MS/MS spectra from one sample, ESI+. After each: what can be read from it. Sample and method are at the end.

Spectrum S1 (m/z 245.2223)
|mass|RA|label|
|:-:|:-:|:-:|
|127.1117|4||
|184.1694|100|C11H22NO+ (loss of C2H7NO)|
|185.1728|14||
|245.2219|12|precursor|
Identity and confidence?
Tentatively N,N-dimethyl-3-(octanoylamino)propan-1-amine oxide, CCCCCCCC(=O)NCCC[N+](C)(C)[O-] (C13H28N2O2, [M+H]+). tR 3.0 min.
Possible structures for C13H28N2O2 [M+H]+ (probability): N,N-dimethyl-3-(octanoylamino)propan-1-amine oxide, CCCCCCCC(=O)NCCC[N+](C)(C)[O-] (0.51) | none of these (0.49)

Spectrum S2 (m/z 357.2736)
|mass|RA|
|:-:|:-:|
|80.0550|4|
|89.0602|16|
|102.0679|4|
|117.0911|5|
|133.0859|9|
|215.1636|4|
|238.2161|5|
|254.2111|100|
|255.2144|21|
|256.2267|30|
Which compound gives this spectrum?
Small ions: 117.0911 C6H13O2+, 89.0602 C4H9O2+. Commonly read as 89.0602 (polyethylene glycol unit), though other structures fit. Tentative formulas, best first: C19H37N2O4+ 0.25. tR 3.0 min.

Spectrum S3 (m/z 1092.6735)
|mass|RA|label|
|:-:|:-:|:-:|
|87.0446|29|C4H7O2+|
|89.0602|100|C4H9O2+ (*CCOCCO)|
|90.0634|4||
|113.0599|3||
|117.0912|4||
|131.0703|8|C6H11O3+|
|133.0859|62||
|134.0892|4||
|175.0963|5|C8H15O4+|
|177.1120|16||
Annotation?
[M+NH4]+ of C48H98O25, probably OCCOCCOCCOCCOCCOCCOCCOCCOCCOCCOCCOCCOCCOCCOCCOCCOCCOCCOCCOCCOCCOCCOCCOCCO. tR 3.0 min.
Possible structures for C48H98O25 [M+NH4]+ (probability): OCCOCCOCCOCCOCCOCCOCCOCCOCCOCCOCCOCCOCCOCCOCCOCCOCCOCCOCCOCCOCCOCCOCCOCCO (0.71) | none of these (0.29)

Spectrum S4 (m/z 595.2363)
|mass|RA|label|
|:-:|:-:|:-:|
|89.0602|9|C4H9O2+|
|111.0443|4|C6H7O2+|
|133.0859|4||
|139.0390|5|C7H7O3+|
|151.0390|100|C8H7O3+|
|152.0423|10||
|169.0495|13|C8H9O4+|
|265.1432|23|C15H21O4+|
|295.0809|6|C14H15O7+|
|313.0916|9|C14H17O8+|
Annotation?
Best ion formula, uncertain: C29H39O13+. tR 3.0 min.

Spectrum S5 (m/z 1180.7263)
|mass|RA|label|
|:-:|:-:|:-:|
|87.0445|32|C4H7O2+|
|89.0602|100|C4H9O2+|
|90.0634|4||
|113.0599|3||
|117.0911|4||
|131.0703|7|C6H11O3+|
|133.0859|59||
|175.0963|4||
|177.1119|15||
Which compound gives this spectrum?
Tentatively OCCOCCOCCOCCOCCOCCOCCOCCOCCOCCOCCOCCOCCOCCOCCOCCOCCOCCOCCOCCOCCOCCOCCOCCOCCOCCO (C52H106O27, [M+NH4]+). tR 3.1 min.
Possible structures for C52H106O27 [M+NH4]+ (probability): OCCOCCOCCOCCOCCOCCOCCOCCOCCOCCOCCOCCOCCOCCOCCOCCOCCOCCOCCOCCOCCOCCOCCOCCOCCOCCO (0.56) | none of these (0.44)

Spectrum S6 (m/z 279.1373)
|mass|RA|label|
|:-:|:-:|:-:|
|107.0494|11|C7H7O+|
|135.0804|9|C9H11O+|
|211.0751|60|C14H11O2+ (loss of C5H8)|
|212.0784|11||
|225.0907|56|C15H13O2+ (loss of C4H6)|
|226.0941|12||
|232.1692|16||
|237.0906|58|C16H13O2+ (loss of C3H6)|
|238.0946|13||
|279.1374|100|precursor|
What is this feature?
[M+H]+ of C19H18O2; a weak lead is Oc1ccc2cc1Oc1ccc(cc1)CCC=CC=CC2 or something close to it. tR 3.1 min.
Possible structures for C19H18O2 [M+H]+ (probability): Oc1ccc2cc1Oc1ccc(cc1)CCC=CC=CC2 (0.41) | Oc1ccc2cc1-c1cc(ccc1O)CCC=CC=CC2 (0.03) | none of these (0.56)

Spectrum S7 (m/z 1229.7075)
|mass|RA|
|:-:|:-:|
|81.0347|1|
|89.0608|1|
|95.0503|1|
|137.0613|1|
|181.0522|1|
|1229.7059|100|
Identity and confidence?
Ion formula C56H109O28+; adduct and structure open. This ion alone may not settle the call. tR 3.1 min.

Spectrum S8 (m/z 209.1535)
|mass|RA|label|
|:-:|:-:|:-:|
|99.0444|17|C5H7O2+|
|105.0337|14|C7H5O+|
|107.0857|15|C8H11+|
|109.0650|14|C7H9O+|
|121.1012|14|C9H13+ (loss of C4H8O2)|
|149.0595|39||
|153.0907|19|C9H13O2+ (loss of C4H8)|
|165.1272|100|C11H17O+ (loss of C2H4O)|
|166.1305|14||
|209.1532|56|precursor|
Best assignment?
Likely formula C13H20O2 ([M+H]+, ion C13H21O2+). tR 3.2 min.

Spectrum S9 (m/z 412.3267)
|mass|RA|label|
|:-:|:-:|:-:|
|99.0808|5|C6H11O+|
|101.0964|3||
|115.0756|10|C6H11O2+|
|117.0912|100|C6H13O2+|
|118.0945|9||
|175.1328|48|C9H19O3+|
|176.1362|6||
|233.1744|17||
|367.2686|38|C18H39O7+ (loss of C2H7N)|
|368.2722|10||
Which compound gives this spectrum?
Best ion formula, uncertain: C20H46NO7+. tR 3.2 min.
Possible structures for C20H42O7 [M+NH4]+ (probability): CCOCC(C)OCC(C)OCC(C)OCC(C)OCC(C)OCC(C)O (0.21) | CCOC(C)COC(C)COC(C)COC(C)COC(C)COC(C)CO (0.09) | none of these (0.70)

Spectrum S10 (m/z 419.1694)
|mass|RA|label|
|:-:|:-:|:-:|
|167.0700|55|C9H11O3+|
|173.0595|22|C11H9O2+|
|205.0856|31|C12H13O3+|
|217.0856|28|C13H13O3+|
|247.0960|14|C14H15O4+|
|315.0856|61|C17H15O6+|
|316.0892|15||
|330.1092|100|C18H18O6+•|
|331.1130|29||
|383.1483|16|C22H23O6+ (loss of 2 H2O)|
What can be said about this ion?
Likely syringaresinol, COc1cc(C2OCC3C(c4cc(OC)c(O)c(OC)c4)OCC23)cc(OC)c1O or a close isomer (C22H26O8, [M+H]+). tR 3.3 min.
Possible structures for C22H26O8 [M+H]+ (probability): syringaresinol, COc1cc(C2OCC3C(c4cc(OC)c(O)c(OC)c4)OCC23)cc(OC)c1O (0.33) | none of these (0.67)

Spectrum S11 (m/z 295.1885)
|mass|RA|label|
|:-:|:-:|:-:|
|95.0859|14|C7H11+|
|121.1012|13|C9H13+|
|125.0597|27|C7H9O2+|
|127.1117|20|C8H15O+|
|133.0647|17|C9H9O+|
|163.1115|14|C11H15O+|
|181.1220|11|C11H17O2+|
|191.1064|17|C12H15O2+|
|209.1173|100|C12H17O3+ (loss of C5H10O)|
|210.1210|16||
What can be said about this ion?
Likely formula C17H26O4 ([M+H]+, ion C17H27O4+). tR 3.5 min.

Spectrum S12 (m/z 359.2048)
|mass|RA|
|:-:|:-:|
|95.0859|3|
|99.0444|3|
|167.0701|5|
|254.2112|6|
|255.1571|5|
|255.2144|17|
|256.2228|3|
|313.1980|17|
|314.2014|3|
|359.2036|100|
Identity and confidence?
Small ions: 99.0444 C5H7O2+, 95.0859 C7H11+. tR 3.5 min.

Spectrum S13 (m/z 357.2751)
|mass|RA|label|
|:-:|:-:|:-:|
|112.0759|13|C6H10NO+|
|137.0596|6|C8H9O2+|
|169.1585|5|C11H21O+|
|177.0884|4||
|197.1534|5|C12H21O2+|
|254.2111|100|C15H28NO2+|
|255.2144|20||
|313.1978|7||
|327.1216|5||
Annotation?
Best ion formula, uncertain: C19H37N2O4+. tR 3.5 min.
Possible structures for C19H36N2O4 [M+H]+ (probability): CCCCCCCC(=O)CCCC(=O)NCCC[N+](C)(C)CC(=O)[O-] (in silico) (0.11) | none of these (0.89)

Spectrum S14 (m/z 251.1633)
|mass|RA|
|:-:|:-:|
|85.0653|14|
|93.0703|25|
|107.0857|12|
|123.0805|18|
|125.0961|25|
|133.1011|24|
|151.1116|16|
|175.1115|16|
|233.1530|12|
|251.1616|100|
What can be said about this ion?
Neutral losses: H2O to 233.1530. Small ions: 125.0961 C8H13O+, 123.0805 C8H11O+, 107.0857 C8H11+, 93.0703 C7H9+, 85.0653 C5H9O+. tR 3.6 min.

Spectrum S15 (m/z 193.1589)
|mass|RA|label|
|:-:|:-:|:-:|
|88.0397|19||
|93.0703|16|C7H9+|
|105.0701|13|C8H9+ (loss of C5H12O)|
|107.0857|23|C8H11+ (loss of C5H10O)|
|119.0856|18|C9H11+ (loss of C4H10O)|
|133.1011|34||
|135.1167|100|C10H15+ (loss of C3H6O)|
|161.0596|14||
|175.1479|43|C13H19+ (loss of H2O)|
|193.1585|22|precursor|
Which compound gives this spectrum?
Likely formula C13H20O ([M+H]+, ion C13H21O+). tR 3.6 min.
Possible structures for C13H20O [M+H]+ (probability): Ionone, CC(=O)C=CC1C(C)=CCCC1(C)C (0.10) | 1-(3-methyl-6-prop-1-en-2-ylcyclohex-2-en-1-yl)propan-2-one, C=C(C)C1CCC(C)=CC1CC(C)=O (0.05) | pseudoionone, CC(=O)C=CC=C(C)CCC=C(C)C (0.04) | none of these (0.81)

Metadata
Listed for the study as a whole: Homo sapiens, environmental samples
Mass spectrometer: Orbitrap (Q-Exactive)
Study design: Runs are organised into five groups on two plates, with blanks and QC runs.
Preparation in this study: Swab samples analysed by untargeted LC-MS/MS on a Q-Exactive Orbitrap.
Material: swab
Accession: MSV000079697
